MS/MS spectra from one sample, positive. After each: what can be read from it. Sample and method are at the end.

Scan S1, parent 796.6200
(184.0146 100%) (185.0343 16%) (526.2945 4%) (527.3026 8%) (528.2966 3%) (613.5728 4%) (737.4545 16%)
Tentative composition C46H87NO7P+. Observed at 21.5 min.

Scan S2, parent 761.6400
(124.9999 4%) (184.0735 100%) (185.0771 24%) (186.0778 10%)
A weak lead: PE-Cer 41:1;O2, C43H87N2O6P, [M+H]+. What was isolated is the M+2 isotope of that ion. Observed at 22.2 min.

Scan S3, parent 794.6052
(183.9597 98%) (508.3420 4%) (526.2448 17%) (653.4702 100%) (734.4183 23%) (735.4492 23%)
Tentative composition C46H85NO7P+. This scan alone may not settle the call. Much of the strong signal is not assigned to this ion. Observed at 21.6 min.

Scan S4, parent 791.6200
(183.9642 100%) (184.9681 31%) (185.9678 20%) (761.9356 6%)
Tentative composition C47H84NO8+. Observed at 22.2 min.

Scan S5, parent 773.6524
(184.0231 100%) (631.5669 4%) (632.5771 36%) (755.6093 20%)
The ion is C44H90N2O6P+. This scan alone may not settle the call. Observed at 22.6 min.

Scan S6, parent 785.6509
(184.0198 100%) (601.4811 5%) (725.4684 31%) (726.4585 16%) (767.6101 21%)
The ion is C45H90N2O6P+. This scan alone may not settle the call. Observed at 22.0 min.

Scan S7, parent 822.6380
(184.0379 100%)[C4H11NO5P+] (508.4421 3%) (554.4386 14%) (681.5732 72%) (762.6251 12%) (763.5475 21%)
Likely formula C48H88NO7P ([M+H]+, ion C48H89NO7P+). Class: Glycerophospholipids. This scan alone may not settle the call. Observed at 22.5 min.

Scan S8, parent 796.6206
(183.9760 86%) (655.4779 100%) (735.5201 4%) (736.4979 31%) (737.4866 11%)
Tentative composition C46H87NO7P+. Much of the strong signal is not assigned to this ion. Observed at 22.0 min.

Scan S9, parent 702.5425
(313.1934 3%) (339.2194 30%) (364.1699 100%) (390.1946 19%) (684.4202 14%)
Tentative composition C39H77NO7P+. This scan alone may not settle the call. Observed at 21.8 min.

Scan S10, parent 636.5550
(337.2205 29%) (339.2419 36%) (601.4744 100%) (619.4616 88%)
The ion is C39H74NO5+. This scan alone may not settle the call. Much of the strong signal is not assigned to this ion. Observed at 22.4 min.

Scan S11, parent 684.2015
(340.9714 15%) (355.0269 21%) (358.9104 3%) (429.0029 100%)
Reads as siloxane background ion. This scan alone may not settle the call. Observed at 21.6 min.

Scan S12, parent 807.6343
(146.9819 11%)[C2H5NaO4P+] (624.5695 100%) (748.5627 34%)[C42H80NNaO6P+ (loss of C3H9N)]
A weak lead: SM 40:2;O2, C45H89N2O6P, [M+Na]+. Observed at 22.3 min.

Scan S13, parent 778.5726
(361.2343 9%) (387.2761 44%) (390.2856 4%) (392.2717 100%) (418.2670 37%) (637.4659 9%) (760.5414 16%)[C45H77O7P+•]
The ion is C45H81NO7P+. Class: Glycerophospholipids. This scan alone may not settle the call. Observed at 21.9 min.

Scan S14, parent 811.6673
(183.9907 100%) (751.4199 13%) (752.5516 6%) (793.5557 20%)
The ion is C47H92N2O6P+. This scan alone may not settle the call. Observed at 22.5 min.

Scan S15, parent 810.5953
(146.9820 100%)[C2H5NaO4P+] (184.0736 29%) (467.2542 6%)[C23H41NaO6P+] (605.5515 55%)[C39H73O4+] (627.5328 88%) (751.5254 31%)[C41H77NaO8P+ (loss of C3H9N)] (810.5996 13%)[precursor]
Tentative composition C44H86NNaO8P+. This scan alone may not settle the call. Observed at 22.1 min.

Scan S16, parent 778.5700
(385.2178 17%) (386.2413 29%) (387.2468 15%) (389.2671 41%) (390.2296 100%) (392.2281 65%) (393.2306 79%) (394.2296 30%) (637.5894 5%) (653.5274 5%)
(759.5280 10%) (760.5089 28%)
Tentative composition C45H81NO7P+. This scan alone may not settle the call. Observed at 21.5 min.

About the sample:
Sample origin: Homo sapiens
Instrument: LTQ Velos ETD
Sample: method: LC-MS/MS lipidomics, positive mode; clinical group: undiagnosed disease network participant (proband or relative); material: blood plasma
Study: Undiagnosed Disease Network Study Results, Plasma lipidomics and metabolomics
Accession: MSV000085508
